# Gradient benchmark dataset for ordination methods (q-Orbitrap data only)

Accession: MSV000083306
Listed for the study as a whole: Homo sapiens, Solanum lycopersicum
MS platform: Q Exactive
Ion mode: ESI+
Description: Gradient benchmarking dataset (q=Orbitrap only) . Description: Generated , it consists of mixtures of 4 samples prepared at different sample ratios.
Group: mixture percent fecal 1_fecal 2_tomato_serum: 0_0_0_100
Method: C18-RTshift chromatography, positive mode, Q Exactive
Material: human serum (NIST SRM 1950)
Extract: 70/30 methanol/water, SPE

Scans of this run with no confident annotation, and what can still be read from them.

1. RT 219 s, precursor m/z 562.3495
86.097 (17, C5H12N+), 95.086 (3), 104.107 (100, C5H14NO+), 146.982 (17, C2H5NaO4P+), 379.283 (5, C21H40NaO4+), 503.275 (43, C23H45NaO8P+ (loss of C3H9N)), 562.345 (15, C26H54NNaO8P+ (precursor))
Best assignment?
Tentatively the lipid LPC 18:0;O (C26H54NO8P, [M+Na]+). Estimated probability 0.89.

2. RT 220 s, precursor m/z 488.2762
86.097 (14, C5H12N+), 95.086 (4, C7H11+), 104.107 (100, C5H14NO+), 146.982 (14, C2H5NaO4P+), 251.775 (4), 256.988 (4), 267.306 (4), 283.228 (6, C17H31O3+), 354.899 (4), 385.390 (4), 429.202 (49, C19H35NaO7P+ (loss of C3H9N)), 488.279 (13, C22H44NNaO7P+ (precursor))
What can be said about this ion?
Ion C22H44NNaO7P+, likely [M+Na]+ of C22H44NO7P; structure open. Class: Glycerophospholipids. Estimated probability 0.99.

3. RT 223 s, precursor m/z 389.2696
81.070 (9, C6H9+), 93.070 (8, C7H9+), 95.086 (12, C7H11+), 97.065 (100, C6H9O+), 105.070 (11, C8H9+), 107.086 (10, C8H11+), 109.065 (8, C7H9O+), 109.101 (5, C8H13+), 119.086 (12, C9H11+), 121.065 (12, C8H9O+), 121.101 (9, C9H13+), 123.080 (5, C8H11O+), 123.117 (5, C9H15+), 125.060 (9, C7H9O2+), 131.085 (6, C10H11+), 133.101 (10, C10H13+), 135.117 (8, C10H15+), 143.086 (6, C11H11+), 145.102 (8, C11H13+), 147.117 (16, C11H15+), 149.096 (12, C10H13O+), 157.101 (7, C12H13+), 159.117 (20, C12H15+), 161.133 (5, C12H17+), 163.112 (9, C11H15O+), 171.117 (7, C13H15+), 175.112 (10, C12H15O+), 177.128 (27, C12H17O+), 189.128 (7, C13H17O+), 211.148 (6, C16H19+), 227.096 (7), 281.107 (11), 335.237 (23, C24H31O+ (loss of 3 H2O)), 353.248 (39, C24H33O2+ (loss of 2 H2O)), 371.257 (26, C24H35O3+ (loss of H2O)), 389.270 (78, C24H37O4+ (precursor))
Identity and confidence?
Likely 7alpha-hydroxy-3-oxochol-4-en-24-oate, CC(CCC(=O)O)C1CCC2C3C(O)CC4=CC(=O)CCC4(C)C3CCC12C or a close isomer (C24H36O4, [M+H]+). Class: Steroids and steroid derivatives. Estimated probability 0.81.
Candidates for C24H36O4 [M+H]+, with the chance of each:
0.22 7alpha-hydroxy-3-oxochol-4-en-24-oate, CC(CCC(=O)O)C1CCC2C3C(O)CC4=CC(=O)CCC4(C)C3CCC12C
0.05 6beta-Hydroxy-3-oxochol-4-en-24-oic Acid, CC(CCC(=O)O)C1CCC2C3CC(O)C4=CC(=O)CCC4(C)C3CCC12C
0.04 CC(CCC(=O)O)C1CCC2C3CCC4=CC(=O)CCC4(C)C3(O)CCC12C
0.69 other

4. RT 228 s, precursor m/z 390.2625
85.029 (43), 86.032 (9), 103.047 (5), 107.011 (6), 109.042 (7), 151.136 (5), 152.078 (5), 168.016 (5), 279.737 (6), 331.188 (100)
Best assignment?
Precursor loses C3H9N to 331.188. By mass alone: 85.029 C4H5O2+. No confident formula. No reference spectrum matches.

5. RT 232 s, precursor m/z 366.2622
85.029 (9, C4H5O2+), 107.011 (11, C4H4NaO2+), 138.055 (12, C7H8NO2+), 242.229 (7), 307.188 (100, C16H28NaO4+ (loss of C3H9N)), 366.260 (7, C19H37NNaO4+ (precursor))
Which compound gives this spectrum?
Probably CAR 12:0, C19H37NO4, as [M+Na]+. Estimated probability 0.81.

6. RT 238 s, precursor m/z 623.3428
79.098 (6), 95.086 (7, C7H11+), 145.101 (13, C11H13+), 147.117 (14, C11H15+), 159.116 (15, C12H15+), 161.132 (15), 173.133 (8, C13H17+), 255.211 (100, C19H27+), 273.222 (27, C19H29O+), 311.860 (8), 449.255 (16, C25H37O7+), 548.100 (10)
Which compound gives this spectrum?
Ion C33H51O11+, likely [M+H]+ of C33H50O11; structure open. Class: Steroids and steroid derivatives. Estimated probability 0.83.

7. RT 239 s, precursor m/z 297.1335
84.960 (6), 105.070 (5, C8H9+), 133.065 (100, C9H9O+), 158.928 (5), 176.939 (6), 204.933 (4), 232.928 (16), 250.939 (13)
Which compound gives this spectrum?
Ion C15H21O6+, likely [M+H]+ of C15H20O6; structure open. Estimated probability 0.86.

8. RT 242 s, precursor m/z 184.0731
71.073 (5), 72.938 (3), 86.097 (78, C5H12N+ (loss of H3PO4)), 98.984 (6, H4O4P+ (loss of C5H11N)), 101.950 (5), 105.034 (17), 106.037 (19), 113.964 (8), 114.965 (5), 115.964 (7), 116.972 (3), 118.967 (9), 119.968 (3), 125.000 (60, C2H6O4P+ (loss of C3H9N)), 127.968 (3), 131.975 (3), 132.977 (4), 137.970 (3), 141.983 (7), 142.992 (3), 184.073 (100, C5H15NO4P+ (precursor))
Best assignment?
Likely Phosphocholine, C[N+](C)(C)CCOP(=O)([O-])O or a close isomer (C5H15NO4P, [M]+). Class: Organonitrogen compounds. Estimated probability 0.88.
Candidates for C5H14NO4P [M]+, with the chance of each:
0.44 Phosphocholine, C[N+](C)(C)CCOP(=O)([O-])O
0.56 other

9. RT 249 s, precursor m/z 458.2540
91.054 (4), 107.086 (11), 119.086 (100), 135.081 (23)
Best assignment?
Ranked ion formulas (unconfirmed): C26H36NO6+ 0.78. Assuming C26H36NO6+: fragment formulas: 135.081 C9H11O+, 119.086 C9H11+, 107.086 C8H11+. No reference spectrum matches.

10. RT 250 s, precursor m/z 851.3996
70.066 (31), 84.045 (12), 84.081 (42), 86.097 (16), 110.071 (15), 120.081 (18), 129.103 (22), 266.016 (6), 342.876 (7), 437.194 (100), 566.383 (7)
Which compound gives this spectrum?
By mass alone: 129.103 C6H13N2O+, 120.081 C8H10N+, 110.071 C5H8N3+, 86.097 C5H12N+, 84.081 C5H10N+, 84.045 C4H6NO+, 70.066 C4H8N+. Commonly read as 120.081 (phenylalanine immonium), 86.097 (leucine or isoleucine immonium), 84.081 (lysine or pipecolate immonium), though other structures fit. No confident formula. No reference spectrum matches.

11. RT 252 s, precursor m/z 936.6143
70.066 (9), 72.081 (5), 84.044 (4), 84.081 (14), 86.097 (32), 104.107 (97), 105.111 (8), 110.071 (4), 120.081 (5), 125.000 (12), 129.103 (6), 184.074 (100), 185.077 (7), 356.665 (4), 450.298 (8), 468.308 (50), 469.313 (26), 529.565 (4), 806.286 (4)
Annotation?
By mass alone: 129.103 C6H13N2O+, 120.081 C8H10N+, 104.107 C5H14NO+, 86.097 C5H12N+, 84.081 C5H10N+, 70.066 C4H8N+. Commonly read as 104.107 (choline), though other structures fit. No confident formula. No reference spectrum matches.

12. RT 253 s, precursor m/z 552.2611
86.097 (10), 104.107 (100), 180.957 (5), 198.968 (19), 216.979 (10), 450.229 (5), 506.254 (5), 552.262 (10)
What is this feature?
By mass alone: 104.107 C5H14NO+, 86.097 C5H12N+. Commonly read as 104.107 (choline), though other structures fit. Ranked ion formulas (unconfirmed): C26H43NNaO8S+ 0.32. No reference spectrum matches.

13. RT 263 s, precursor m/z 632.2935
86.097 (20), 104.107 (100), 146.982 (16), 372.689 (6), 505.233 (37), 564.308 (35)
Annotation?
By mass alone: 104.107 C5H14NO+, 86.097 C5H12N+. Commonly read as 104.107 (choline), 86.097 (leucine or isoleucine immonium), though other structures fit. No confident formula. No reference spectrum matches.

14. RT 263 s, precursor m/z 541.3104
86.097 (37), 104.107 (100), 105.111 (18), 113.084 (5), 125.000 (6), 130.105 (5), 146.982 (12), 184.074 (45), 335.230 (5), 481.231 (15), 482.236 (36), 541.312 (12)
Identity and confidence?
Probably LPC 18:3, C26H48NO7P, as [M+Na]+. What was isolated is the M+1 isotope of that ion. Estimated probability 0.83.

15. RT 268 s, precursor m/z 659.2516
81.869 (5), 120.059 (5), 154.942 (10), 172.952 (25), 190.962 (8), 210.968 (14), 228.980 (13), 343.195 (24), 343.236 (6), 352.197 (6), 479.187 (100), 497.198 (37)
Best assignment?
Precursor loses C6H10O5 to 497.198, C6H12O6 to 479.187. No confident formula. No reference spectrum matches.

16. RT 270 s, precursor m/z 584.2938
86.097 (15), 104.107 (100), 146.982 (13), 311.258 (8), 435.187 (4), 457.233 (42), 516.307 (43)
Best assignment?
By mass alone: 104.107 C5H14NO+, 86.097 C5H12N+. Commonly read as 104.107 (choline), though other structures fit. No confident formula. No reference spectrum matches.
